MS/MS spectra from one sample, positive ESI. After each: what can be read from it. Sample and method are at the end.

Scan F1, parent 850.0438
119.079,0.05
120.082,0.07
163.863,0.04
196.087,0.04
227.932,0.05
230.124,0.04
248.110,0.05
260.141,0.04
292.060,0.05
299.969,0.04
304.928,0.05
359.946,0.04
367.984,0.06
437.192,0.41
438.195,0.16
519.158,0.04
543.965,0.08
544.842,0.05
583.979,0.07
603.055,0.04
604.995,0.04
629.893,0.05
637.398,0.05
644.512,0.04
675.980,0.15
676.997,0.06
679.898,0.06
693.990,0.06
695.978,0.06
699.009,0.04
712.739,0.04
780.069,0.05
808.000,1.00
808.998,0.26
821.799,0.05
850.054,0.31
Precursor loses C3H6 to 808.000. Retention 3.6 min.

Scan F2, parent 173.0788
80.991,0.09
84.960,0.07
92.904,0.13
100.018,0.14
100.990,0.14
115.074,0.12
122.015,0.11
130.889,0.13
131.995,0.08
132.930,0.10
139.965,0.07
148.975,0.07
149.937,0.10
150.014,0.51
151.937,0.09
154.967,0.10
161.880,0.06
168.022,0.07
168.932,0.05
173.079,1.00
Ion formula probably C6H14NaO4+. The call may need more than this one scan. Retention 4.6 min.

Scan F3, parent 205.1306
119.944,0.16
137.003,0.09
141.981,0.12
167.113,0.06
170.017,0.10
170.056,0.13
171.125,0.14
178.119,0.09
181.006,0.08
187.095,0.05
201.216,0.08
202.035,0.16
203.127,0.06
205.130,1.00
The ion is C10H18N2NaO+. Another ion of the same compound would help confirm this. Retention 2.4 min.

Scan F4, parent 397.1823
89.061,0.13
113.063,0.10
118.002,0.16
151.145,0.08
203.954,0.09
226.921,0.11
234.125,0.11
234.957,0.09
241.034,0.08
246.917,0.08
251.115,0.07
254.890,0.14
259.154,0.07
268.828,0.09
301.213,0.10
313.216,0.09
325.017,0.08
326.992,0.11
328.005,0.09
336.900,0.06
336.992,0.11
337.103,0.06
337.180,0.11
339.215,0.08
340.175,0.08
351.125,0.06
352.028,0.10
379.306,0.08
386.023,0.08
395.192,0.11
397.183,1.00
Ion formula probably C19H29N2O5S+. A better scan would help confirm this. Retention 3.0 min.

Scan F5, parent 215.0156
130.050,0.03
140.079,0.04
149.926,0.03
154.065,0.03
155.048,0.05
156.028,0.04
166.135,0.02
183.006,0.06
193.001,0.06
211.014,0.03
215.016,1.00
Ion formula probably C6H8NaO7+. Another ion of the same compound would help confirm this. Retention 0.4 min.

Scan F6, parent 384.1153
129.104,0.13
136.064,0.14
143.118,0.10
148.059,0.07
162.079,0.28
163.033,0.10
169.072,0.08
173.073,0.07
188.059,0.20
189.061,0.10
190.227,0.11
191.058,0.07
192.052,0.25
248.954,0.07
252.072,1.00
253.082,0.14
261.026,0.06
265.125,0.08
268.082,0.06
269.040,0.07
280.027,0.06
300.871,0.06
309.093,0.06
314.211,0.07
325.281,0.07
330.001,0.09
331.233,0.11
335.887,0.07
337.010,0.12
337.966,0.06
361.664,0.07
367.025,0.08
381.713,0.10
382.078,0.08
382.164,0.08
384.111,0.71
Precursor loses C5H8O4 to 252.072. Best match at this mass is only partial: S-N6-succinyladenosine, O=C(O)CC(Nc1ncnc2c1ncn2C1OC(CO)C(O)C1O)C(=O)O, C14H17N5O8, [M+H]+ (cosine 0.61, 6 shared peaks). Retention 1.6 min.

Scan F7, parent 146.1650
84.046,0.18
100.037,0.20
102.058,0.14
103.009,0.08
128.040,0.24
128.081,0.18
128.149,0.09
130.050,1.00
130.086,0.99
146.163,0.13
The ion is C7H20N3+. Retention 0.3 min.

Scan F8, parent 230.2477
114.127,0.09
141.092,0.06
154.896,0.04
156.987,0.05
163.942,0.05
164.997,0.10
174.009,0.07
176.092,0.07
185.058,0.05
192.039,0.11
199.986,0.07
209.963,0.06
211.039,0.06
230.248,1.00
Ion C14H32NO+, likely [M+H]+ of C14H31NO; structure open. Retention 3.2 min.

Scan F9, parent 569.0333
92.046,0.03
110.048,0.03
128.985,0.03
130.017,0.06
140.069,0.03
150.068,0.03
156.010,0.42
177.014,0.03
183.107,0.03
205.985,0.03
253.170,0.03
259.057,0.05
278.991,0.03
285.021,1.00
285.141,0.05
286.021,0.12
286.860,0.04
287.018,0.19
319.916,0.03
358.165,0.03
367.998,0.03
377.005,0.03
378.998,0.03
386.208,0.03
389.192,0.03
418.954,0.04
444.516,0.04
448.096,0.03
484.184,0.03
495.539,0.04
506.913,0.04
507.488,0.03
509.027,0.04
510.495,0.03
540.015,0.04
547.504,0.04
Ion formula probably C20H19Cl2N8O4S2+. Another ion of the same compound would help confirm this. Confidence 0.52. Retention 2.1 min.
Fragment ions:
130.017: C4H5ClN3+

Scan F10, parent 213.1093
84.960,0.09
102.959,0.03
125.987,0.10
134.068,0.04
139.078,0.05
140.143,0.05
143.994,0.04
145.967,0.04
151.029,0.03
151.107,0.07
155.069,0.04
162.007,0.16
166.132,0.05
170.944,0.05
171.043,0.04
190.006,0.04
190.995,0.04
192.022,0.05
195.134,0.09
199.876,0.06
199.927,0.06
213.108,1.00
Unknown. Retention 2.3 min.

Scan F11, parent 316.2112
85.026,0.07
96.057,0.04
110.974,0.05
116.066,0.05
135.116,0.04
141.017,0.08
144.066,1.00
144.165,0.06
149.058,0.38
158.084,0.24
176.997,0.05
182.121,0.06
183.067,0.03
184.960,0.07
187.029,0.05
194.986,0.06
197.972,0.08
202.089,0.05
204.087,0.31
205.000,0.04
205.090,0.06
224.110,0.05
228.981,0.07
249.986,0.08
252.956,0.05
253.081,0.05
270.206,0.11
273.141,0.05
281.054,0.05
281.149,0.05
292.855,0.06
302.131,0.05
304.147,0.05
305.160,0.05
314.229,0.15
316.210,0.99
Ion C16H30NO5+, likely [M+H]+ of C16H29NO5; structure open. Confidence 0.76. Retention 2.5 min.
Fragment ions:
316.210: C16H30NO5+ (precursor)
270.206: C15H28NO3+ (CH2O2 lost)
204.087: C8H14NO5+
144.066: C6H10NO3+

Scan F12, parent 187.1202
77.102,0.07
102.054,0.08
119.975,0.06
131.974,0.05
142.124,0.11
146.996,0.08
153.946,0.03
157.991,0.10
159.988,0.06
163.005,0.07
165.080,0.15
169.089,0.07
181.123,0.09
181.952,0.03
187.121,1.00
The ion is C10H16N2Na+. Another ion of the same compound would help confirm this. Retention 2.8 min.

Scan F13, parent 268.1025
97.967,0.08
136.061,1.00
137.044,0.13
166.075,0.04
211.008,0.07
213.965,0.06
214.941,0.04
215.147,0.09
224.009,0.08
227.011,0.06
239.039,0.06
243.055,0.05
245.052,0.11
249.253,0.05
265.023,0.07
Ion formula probably C10H14N5O4+. A better scan would help confirm this. Confidence 0.90. Retention 0.5 min.
Fragment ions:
136.061: C5H6N5+
Ranked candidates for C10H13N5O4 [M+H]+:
Adenosine, Nc1ncnc2c1ncn2C1OC(CO)C(O)C1O: 0.08
2-(hydroxymethyl)-5-(2-imino-1H-purin-9-yl)oxolane-3,4-diol, N=c1nc2c(c[nH]1)ncn2C1OC(CO)C(O)C1O: 0.03
something else: 0.89

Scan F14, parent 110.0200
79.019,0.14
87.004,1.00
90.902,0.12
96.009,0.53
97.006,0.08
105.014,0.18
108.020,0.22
Reads as magnesium adduct ion (MgC2H4N3O+). Confidence 0.92. Retention 3.8 min.

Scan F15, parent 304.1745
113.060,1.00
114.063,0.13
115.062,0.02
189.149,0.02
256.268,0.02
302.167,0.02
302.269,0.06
Formula candidates: C14H26NO6+, score 0.47. Retention 3.0 min.

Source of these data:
Organism: Mus musculus
Acquired on: Bruker impact HD (Q-TOF)
Time: embryonic day 17.5
Project: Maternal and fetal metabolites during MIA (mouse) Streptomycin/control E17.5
